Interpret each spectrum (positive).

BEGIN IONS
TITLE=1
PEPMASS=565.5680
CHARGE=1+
53.077 6
85.050 7
194.172 8
281.295 27 C18H37N2+
282.278 65
299.306 11 C18H39N2O+
305.184 7
309.326 13 C20H41N2+
310.311 100 C20H40NO+
327.338 11 C20H43N2O+
END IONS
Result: Likely N-[2-(hexadecanoylamino)ethyl]octadecanamide, CCCCCCCCCCCCCCCCCC(=O)NCCNC(=O)CCCCCCCCCCCCCCC or a close isomer (C36H72N2O2, [M+H]+). Confidence 0.73. tR 524 s.
Candidates for C36H72N2O2 [M+H]+, with the chance of each: N-[2-(hexadecanoylamino)ethyl]octadecanamide, CCCCCCCCCCCCCCCCCC(=O)NCCNC(=O)CCCCCCCCCCCCCCC, p=0.73 | none of these, p=0.27

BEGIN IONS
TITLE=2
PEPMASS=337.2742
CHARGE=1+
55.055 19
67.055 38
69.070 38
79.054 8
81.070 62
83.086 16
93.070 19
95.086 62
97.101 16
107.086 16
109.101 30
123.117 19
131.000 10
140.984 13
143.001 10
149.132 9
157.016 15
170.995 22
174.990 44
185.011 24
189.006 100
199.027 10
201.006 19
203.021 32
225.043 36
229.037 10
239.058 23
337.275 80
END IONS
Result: Composition C21H37O3+; not identified further. tR 497 s.

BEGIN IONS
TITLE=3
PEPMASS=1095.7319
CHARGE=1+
86.097 20 C5H12N+
104.107 100 C5H14NO+
105.110 4
146.982 11
393.077 2
407.694 2
487.282 10
513.292 7
546.354 4
572.370 4
991.959 2
END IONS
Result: Probably LPC 20:2, C28H54NO7P, as [2M+H]+. Another ion of the same compound would help confirm this. Confidence 0.84. tR 411 s.

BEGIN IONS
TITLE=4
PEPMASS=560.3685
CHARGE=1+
59.068 4
86.097 17 C5H12N+
100.112 16 C6H14N+
104.107 100 C5H14NO+
107.128 4
119.031 5
146.982 18 C2H5NaO4P+
150.086 4
169.039 4
372.174 5
501.290 31
560.373 6 C27H56NNaO7P+ precursor
END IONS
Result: Probably LPC 19:0, C27H56NO7P, as [M+Na]+. Confidence 0.87. tR 461 s.

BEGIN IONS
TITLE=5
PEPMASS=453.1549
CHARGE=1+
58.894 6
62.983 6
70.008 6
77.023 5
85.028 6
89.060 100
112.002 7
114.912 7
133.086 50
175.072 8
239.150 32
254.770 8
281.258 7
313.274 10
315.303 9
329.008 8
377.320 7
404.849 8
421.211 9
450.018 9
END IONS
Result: Fragments with one fitting formula: 133.086 C6H13O3+, 89.060 C4H9O2+, 85.028 C4H5O2+, 77.023 C2H5O3+. Candidate ion formulas, none certain: C25H25O8+ 0.29. tR 454 s.

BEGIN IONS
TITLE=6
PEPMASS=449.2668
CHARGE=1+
55.964 5
57.034 8 C3H5O+
57.070 28 C4H9+
61.935 6
71.086 12 C5H11+
71.924 7
81.070 13 C6H9+
83.086 11 C6H11+
83.957 6
85.101 7 C6H13+
95.086 8 C7H11+
98.984 14 H4O4P+
137.000 65 C3H6O4P+
155.010 100 C3H8O5P+
193.027 9
211.036 9 C6H12O6P+
313.274 40 C19H37O3+
449.266 29 C22H42O7P+ precursor
END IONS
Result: Ion C22H42O7P+, likely [M+H]+ of C22H41O7P; structure open. Another ion of the same compound would help confirm this. Confidence 0.75. tR 445 s.

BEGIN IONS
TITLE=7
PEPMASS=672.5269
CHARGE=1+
51.082 2
64.984 3
87.044 4 C4H7O2+
89.060 100 C4H9O2+
104.107 3
127.025 3
133.086 64 C6H13O3+
177.113 16 C8H17O4+
558.531 3
END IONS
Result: Ion C34H74NO11+, likely [M+NH4]+ of C34H70O11; structure open. Confidence 0.90. tR 448 s.
Candidates for C34H70O11 [M+NH4]+, with the chance of each: CCCCCCCCCCCCCCOCCOCCOCCOCCOCCOCCOCCOCCOCCOCCO, p=0.28 | CCCCCCCCCCCCC(C)OCCOCCOCCOCCOCCOCCOCCOCCOCCOCCO (in silico), p=0.05 | none of these, p=0.67

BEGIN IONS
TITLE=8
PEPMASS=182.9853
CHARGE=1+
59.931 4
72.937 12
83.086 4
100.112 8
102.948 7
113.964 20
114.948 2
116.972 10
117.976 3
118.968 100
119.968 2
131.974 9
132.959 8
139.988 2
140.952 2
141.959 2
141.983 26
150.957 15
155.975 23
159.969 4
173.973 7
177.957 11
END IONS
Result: Reads as inorganic or metal-containing ion. Confidence 0.80. tR 541 s.

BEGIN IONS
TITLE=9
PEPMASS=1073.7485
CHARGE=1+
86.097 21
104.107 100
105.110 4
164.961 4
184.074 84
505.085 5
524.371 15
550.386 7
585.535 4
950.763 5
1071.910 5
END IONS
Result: Fragments with one fitting formula: 104.107 C5H14NO+, 86.097 C5H12N+. tR 411 s.

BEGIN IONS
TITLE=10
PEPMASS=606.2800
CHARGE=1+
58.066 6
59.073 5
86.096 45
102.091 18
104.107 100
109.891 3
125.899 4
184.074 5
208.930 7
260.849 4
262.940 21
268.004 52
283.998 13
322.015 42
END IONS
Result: Fragments with one fitting formula: 104.107 C5H14NO+, 102.091 C5H12NO+, 86.096 C5H12N+, 58.066 C3H8N+. tR 407 s.

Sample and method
Organism: Mus musculus
Instrument: Q Exactive
Extract: methanol-water (1:1)
Method: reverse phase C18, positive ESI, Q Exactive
Material: duodenum
Data set: ABX 3D Mouse Plates 1-16
Keywords: 3DMouse
